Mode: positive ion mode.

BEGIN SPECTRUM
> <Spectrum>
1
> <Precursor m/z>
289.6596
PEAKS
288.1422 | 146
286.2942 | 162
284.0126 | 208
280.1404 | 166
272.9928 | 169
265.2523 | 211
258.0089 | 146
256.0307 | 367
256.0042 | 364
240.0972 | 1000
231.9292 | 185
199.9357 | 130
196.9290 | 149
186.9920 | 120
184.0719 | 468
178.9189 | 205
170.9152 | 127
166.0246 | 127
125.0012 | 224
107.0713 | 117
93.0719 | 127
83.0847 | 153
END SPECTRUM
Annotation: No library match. Formula: undetermined. Fragments with one fitting formula: 83.0847 C6H11+. Elutes at 8.7 min.

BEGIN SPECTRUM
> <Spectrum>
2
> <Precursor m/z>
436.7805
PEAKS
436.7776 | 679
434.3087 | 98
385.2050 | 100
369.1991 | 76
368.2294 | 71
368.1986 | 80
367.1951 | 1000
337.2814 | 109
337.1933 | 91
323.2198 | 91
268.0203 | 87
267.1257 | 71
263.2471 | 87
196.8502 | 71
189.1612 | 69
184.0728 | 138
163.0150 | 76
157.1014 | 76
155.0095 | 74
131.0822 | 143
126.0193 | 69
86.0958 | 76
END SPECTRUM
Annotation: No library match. Formula: undetermined. Fragments with one fitting formula: 157.1014 C12H13+, 86.0958 C5H12N+. Elutes at 8.9 min.

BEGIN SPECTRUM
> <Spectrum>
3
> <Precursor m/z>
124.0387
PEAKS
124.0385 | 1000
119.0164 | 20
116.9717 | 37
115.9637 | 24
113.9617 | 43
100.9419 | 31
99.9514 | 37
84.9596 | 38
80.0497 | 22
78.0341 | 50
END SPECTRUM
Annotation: [M+H]+ of C6H5NO2; best candidate, uncertain: nicotinic acid, O=C(O)c1cccnc1. Elutes at 8.8 min.

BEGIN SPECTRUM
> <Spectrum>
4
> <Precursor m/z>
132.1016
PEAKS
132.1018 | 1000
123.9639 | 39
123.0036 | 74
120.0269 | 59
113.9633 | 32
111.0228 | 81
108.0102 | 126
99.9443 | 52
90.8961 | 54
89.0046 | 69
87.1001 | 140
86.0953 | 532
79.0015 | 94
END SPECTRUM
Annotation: Ion C6H14NO2+, likely [M+H]+ of C6H13NO2; structure open. Elutes at 8.7 min.

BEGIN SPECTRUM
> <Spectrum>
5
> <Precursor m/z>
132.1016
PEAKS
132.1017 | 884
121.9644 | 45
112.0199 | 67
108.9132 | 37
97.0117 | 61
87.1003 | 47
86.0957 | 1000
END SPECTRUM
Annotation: [M+H]+ of C6H13NO2; a weak lead is Leucine, CC(C)CC(N)C(=O)O or something close to it. Class: Carboxylic acids and derivatives. Elutes at 8.8 min.
Peak formulas, by exact mass: 132.1017 = C6H14NO2+ (precursor); 86.0957 = C5H12N+ (loss of CH2O2)
Possible structures for C6H13NO2 [M+H]+ (probability): Leucine, CC(C)CC(N)C(=O)O: 0.63; Isoleucine, CCC(C)C(N)C(=O)O: 0.06; none of these: 0.31

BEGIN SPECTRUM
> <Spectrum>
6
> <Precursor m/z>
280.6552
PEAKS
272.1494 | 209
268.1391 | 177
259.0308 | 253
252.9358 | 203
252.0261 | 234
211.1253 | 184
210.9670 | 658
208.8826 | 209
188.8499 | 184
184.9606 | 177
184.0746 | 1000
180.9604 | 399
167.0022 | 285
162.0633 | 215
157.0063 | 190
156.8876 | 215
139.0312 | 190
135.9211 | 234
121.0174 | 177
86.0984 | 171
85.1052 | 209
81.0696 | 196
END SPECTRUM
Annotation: Reads as inorganic or metal-containing ion. A better scan would help confirm this. Elutes at 8.7 min.

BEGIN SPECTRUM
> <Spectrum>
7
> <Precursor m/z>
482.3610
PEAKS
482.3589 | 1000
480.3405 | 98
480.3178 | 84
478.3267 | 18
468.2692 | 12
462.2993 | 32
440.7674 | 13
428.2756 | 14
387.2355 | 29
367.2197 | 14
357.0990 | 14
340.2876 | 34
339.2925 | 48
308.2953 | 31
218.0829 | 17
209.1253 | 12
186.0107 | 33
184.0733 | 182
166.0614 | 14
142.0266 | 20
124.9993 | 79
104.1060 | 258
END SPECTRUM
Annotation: Tentatively the lipid LPC O-16:0 (C24H52NO6P, [M+H]+). A better scan would help confirm this. Elutes at 8.7 min.
Peak formulas, by exact mass: 482.3589 = C24H53NO6P+ (precursor); 184.0733 = C5H15NO4P+; 166.0614 = C5H13NO3P+; 142.0266 = C2H9NO4P+; 124.9993 = C2H6O4P+; 104.1060 = C5H14NO+

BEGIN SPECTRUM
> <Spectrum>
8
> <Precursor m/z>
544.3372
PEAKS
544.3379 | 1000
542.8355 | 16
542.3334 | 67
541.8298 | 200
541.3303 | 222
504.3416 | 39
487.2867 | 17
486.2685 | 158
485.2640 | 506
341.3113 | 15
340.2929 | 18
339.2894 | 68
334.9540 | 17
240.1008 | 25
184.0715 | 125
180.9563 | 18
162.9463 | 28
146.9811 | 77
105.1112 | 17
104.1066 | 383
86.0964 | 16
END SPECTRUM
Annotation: Ion C26H52NNaO7P+, likely [M+Na]+ of C26H52NO7P; structure open. Class: Glycerophospholipids. Elutes at 8.7 min.
Peak formulas, by exact mass: 485.2640 = C23H43NaO7P+ (loss of C3H9N); 339.2894 = C21H39O3+; 146.9811 = C2H5NaO4P+; 104.1066 = C5H14NO+

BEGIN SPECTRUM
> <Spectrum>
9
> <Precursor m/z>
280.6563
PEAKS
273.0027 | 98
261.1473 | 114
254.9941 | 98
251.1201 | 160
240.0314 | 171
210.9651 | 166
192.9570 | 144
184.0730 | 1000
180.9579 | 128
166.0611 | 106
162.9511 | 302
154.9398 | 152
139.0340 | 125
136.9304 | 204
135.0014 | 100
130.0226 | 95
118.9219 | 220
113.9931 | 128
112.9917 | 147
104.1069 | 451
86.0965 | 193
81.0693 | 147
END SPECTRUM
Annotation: Reads as inorganic or metal-containing ion. A better scan would help confirm this. Elutes at 8.7 min.

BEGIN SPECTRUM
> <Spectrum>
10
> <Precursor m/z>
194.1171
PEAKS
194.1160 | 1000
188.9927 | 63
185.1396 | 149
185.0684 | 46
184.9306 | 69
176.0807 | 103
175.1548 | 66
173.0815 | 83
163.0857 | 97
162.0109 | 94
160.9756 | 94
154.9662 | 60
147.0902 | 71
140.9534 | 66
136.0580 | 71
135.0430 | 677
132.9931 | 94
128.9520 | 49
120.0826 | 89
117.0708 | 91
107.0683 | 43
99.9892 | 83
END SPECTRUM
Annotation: Best ion formula, uncertain: C11H16NO2+. Elutes at 8.8 min.

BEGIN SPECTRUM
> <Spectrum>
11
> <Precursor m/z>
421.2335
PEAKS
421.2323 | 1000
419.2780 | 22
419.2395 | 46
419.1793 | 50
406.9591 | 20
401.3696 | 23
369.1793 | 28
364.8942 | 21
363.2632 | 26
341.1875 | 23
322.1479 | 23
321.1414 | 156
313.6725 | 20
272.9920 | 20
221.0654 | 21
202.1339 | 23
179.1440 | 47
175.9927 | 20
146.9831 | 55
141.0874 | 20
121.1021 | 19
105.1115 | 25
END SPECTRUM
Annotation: Best ion formula, uncertain: C18H39NaO7P+. A better scan would help confirm this. Elutes at 8.8 min.

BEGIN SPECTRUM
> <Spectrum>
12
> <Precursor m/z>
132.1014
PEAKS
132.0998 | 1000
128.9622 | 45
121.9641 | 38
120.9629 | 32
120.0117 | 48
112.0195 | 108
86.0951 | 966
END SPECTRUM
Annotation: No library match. Formula candidates: C6H14NO2+, score 0.47. Precursor loses CH2O2 to 86.0951. Fragments with one fitting formula: 86.0951 C5H12N+. Possible markers: 86.0951 (leucine or isoleucine immonium). Elutes at 8.8 min.

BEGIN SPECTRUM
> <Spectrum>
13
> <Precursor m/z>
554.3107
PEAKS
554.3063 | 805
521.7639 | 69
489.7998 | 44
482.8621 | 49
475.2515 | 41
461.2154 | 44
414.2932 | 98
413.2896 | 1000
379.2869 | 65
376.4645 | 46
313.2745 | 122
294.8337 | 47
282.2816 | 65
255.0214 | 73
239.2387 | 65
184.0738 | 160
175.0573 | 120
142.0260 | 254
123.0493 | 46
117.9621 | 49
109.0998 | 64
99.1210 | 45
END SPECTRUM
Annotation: Best ion formula, uncertain: C25H49NO10P+. Class: Glycerophospholipids. A better scan would help confirm this. Elutes at 8.6 min.
Peak formulas, by exact mass: 554.3063 = C25H49NO10P+ (precursor); 413.2896 = C23H41O6+; 313.2745 = C19H37O3+; 142.0260 = C2H9NO4P+; 109.0998 = C8H13+

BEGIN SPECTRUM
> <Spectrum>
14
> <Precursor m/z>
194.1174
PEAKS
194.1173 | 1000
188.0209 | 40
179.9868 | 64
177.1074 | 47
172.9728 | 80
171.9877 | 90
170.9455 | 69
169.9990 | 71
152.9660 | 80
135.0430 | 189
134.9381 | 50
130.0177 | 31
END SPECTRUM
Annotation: Best ion formula, uncertain: C11H16NO2+. Elutes at 8.7 min.

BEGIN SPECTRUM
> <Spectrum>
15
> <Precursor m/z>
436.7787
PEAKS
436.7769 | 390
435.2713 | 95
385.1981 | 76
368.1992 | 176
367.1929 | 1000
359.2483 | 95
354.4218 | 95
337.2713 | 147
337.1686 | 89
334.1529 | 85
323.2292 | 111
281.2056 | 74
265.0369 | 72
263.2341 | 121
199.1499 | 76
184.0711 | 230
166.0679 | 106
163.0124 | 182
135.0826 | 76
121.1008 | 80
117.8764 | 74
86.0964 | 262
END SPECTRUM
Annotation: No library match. Formula: undetermined. Fragments with one fitting formula: 121.1008 C9H13+, 86.0964 C5H12N+. Elutes at 8.9 min.

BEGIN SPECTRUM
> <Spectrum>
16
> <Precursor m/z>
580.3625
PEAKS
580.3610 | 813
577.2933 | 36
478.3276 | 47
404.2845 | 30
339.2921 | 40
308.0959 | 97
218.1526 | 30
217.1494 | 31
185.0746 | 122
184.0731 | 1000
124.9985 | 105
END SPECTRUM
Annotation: Best ion formula, uncertain: C28H55NO9P+. A better scan would help confirm this. Elutes at 8.8 min.
Peak formulas, by exact mass: 580.3610 = C28H55NO9P+ (precursor); 478.3276 = C24H49NO6P+; 184.0731 = C5H15NO4P+; 124.9985 = C2H6O4P+

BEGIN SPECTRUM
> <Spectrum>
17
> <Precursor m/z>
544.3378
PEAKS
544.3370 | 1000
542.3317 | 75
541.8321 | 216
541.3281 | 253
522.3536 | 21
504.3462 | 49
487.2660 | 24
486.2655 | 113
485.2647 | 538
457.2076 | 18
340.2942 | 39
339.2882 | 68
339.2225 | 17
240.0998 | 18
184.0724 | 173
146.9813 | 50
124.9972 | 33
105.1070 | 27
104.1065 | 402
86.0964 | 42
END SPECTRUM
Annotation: Ion C26H52NNaO7P+, likely [M+Na]+ of C26H52NO7P; structure open. Class: Glycerophospholipids. Elutes at 8.7 min.
Peak formulas, by exact mass: 544.3370 = C26H52NNaO7P+ (precursor); 504.3462 = C26H51NO6P+ (loss of HNaO); 485.2647 = C23H43NaO7P+ (loss of C3H9N); 339.2882 = C21H39O3+; 146.9813 = C2H5NaO4P+; 104.1065 = C5H14NO+; 86.0964 = C5H12N+

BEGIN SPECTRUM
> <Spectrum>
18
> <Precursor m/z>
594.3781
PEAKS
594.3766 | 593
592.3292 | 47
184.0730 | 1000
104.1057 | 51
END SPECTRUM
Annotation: Tentatively the lipid PC 21:1;O (C29H56NO9P, [M+H]+). Elutes at 8.9 min.
Peak formulas, by exact mass: 594.3766 = C29H57NO9P+ (precursor); 184.0730 = C5H15NO4P+; 104.1057 = C5H14NO+

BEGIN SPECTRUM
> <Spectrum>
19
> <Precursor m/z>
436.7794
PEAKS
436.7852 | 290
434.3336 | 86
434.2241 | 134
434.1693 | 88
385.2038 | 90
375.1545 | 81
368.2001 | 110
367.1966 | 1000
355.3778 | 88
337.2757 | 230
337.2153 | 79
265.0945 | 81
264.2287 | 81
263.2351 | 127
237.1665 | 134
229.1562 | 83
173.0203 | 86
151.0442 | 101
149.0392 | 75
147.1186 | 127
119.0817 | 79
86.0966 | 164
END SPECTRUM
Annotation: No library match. Formula: undetermined. Fragments with one fitting formula: 86.0966 C5H12N+. Possible markers: 86.0966 (leucine or isoleucine immonium). Elutes at 8.9 min.

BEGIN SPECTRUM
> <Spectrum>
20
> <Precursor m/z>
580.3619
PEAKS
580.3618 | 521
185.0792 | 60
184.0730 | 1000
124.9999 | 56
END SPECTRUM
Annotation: Ion C28H55NO9P+, likely [M+H]+ of C28H54NO9P; structure open. Class: Glycerophospholipids. Elutes at 8.8 min.
Peak formulas, by exact mass: 580.3618 = C28H55NO9P+ (precursor); 184.0730 = C5H15NO4P+; 124.9999 = C2H6O4P+

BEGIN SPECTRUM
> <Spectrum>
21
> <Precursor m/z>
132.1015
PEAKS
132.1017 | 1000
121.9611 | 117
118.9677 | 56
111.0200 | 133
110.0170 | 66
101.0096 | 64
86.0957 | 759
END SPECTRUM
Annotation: Ion C6H14NO2+, likely [M+H]+ of C6H13NO2; structure open. Class: Carboxylic acids and derivatives. A better scan would help confirm this. Elutes at 8.8 min.
Peak formulas, by exact mass: 132.1017 = C6H14NO2+ (precursor); 86.0957 = C5H12N+ (loss of CH2O2)
Possible structures for C6H13NO2 [M+H]+ (probability): Isoleucine, CCC(C)C(N)C(=O)O: 0.30; Leucine, CC(C)CC(N)C(=O)O: 0.04; none of these: 0.66

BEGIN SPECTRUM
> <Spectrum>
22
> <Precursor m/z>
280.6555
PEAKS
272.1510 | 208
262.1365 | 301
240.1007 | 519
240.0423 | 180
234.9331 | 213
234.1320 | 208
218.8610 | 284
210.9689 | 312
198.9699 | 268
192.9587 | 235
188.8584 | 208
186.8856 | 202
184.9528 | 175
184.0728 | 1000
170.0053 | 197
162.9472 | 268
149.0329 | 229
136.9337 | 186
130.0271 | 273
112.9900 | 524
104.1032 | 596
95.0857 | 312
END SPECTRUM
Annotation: Reads as inorganic or metal-containing ion. A better scan would help confirm this. Elutes at 8.7 min.

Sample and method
Organism: Mus musculus
MS platform: maXis
Health: autism spectrum disorder model
Study: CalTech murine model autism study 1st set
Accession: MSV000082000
